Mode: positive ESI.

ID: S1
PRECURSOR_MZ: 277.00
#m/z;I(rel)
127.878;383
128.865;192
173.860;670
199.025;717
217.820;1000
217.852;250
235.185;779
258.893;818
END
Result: Reads as inorganic or metal-containing ion. A better scan would help confirm this. (p = 0.78). Retention 297 s.

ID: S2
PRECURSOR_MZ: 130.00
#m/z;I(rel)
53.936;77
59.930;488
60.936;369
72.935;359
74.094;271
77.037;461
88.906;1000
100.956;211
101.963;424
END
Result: Reads as inorganic or metal-containing ion. (p = 0.80). Retention 297 s.

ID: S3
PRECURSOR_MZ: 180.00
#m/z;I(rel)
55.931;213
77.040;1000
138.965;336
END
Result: Reads as inorganic or metal-containing ion. A better scan would help confirm this. (p = 0.78). Retention 297 s.

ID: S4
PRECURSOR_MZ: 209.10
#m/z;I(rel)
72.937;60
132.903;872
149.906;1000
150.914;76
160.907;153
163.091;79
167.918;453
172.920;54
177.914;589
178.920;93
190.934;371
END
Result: Reads as inorganic or metal-containing ion. (p = 0.80) The spectrum may be mixed. Retention 297 s.

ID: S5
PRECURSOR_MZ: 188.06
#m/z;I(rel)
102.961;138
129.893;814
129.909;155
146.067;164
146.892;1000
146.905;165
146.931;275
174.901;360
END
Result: Reads as inorganic or metal-containing ion. (p = 0.80). Retention 298 s.

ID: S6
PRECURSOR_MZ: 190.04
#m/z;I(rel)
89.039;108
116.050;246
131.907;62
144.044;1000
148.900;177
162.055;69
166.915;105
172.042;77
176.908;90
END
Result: Reads as inorganic or metal-containing ion. A better scan would help confirm this. (p = 0.78). Retention 298 s.

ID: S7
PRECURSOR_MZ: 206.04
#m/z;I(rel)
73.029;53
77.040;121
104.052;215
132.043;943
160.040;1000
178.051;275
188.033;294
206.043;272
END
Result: Not annotated. Retention 298 s.

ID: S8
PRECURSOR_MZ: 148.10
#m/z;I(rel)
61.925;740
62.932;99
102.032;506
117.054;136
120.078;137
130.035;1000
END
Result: Reads as inorganic or metal-containing ion. A better scan would help confirm this. (p = 0.78). Retention 299 s.

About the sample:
Acquired on: ABI Sciex 5600 TripleTOF
Preparation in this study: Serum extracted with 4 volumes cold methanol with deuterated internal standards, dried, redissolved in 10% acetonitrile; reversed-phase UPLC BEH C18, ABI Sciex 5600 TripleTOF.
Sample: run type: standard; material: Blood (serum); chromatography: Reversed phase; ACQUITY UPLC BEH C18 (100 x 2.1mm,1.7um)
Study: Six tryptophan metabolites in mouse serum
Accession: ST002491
